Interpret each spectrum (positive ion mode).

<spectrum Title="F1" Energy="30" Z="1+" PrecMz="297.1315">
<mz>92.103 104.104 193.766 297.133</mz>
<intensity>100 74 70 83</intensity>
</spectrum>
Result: Ion formula probably C13H22NaO6+. This ion alone may not settle the call. Some main peaks are unassigned, so the spectrum may be mixed. The spectrum may be mixed. tR 4.8 min.

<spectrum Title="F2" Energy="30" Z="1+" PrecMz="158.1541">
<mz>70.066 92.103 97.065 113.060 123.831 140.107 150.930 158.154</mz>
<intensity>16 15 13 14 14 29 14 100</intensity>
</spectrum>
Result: Ion formula probably C9H20NO+. The spectrum may be mixed. tR 4.9 min.

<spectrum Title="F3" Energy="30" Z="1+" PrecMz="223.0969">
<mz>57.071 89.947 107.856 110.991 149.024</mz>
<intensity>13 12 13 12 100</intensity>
<label>"C4H9+" "" "" "" "C8H5O3+ (loss of C4H10O)"</label>
</spectrum>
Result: [M+H]+ of C12H14O4; a weak lead is Diethyl phthalate, CCOC(=O)c1ccccc1C(=O)OCC or something close to it. Class: Benzene and substituted derivatives. Confidence 0.52. The spectrum may be mixed. tR 5.0 min.
Possible structures for C12H14O4 [M+H]+ (probability): Diethyl phthalate, CCOC(=O)c1ccccc1C(=O)OCC 0.36 | Monobutyl phthalate, CCCCOC(=O)c1ccccc1C(=O)O 0.13 | other 0.51

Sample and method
Organism or sample type: Homo sapiens
MS platform: Thermo Q Exactive Orbitrap
Material: melanoma cells
Extract: methanol
Strain: A375
Method: positive ion mode, C18 reversed phase
This injection: chromatography: Reversed phase; Phenomenex Kinetex C18 (30 x 2.1mm,1.7 um)
Data set: Ranolazine induced metabolic rewiring improves melanoma responses to targeted therapy and immunotherapy - lipidomics
Accession: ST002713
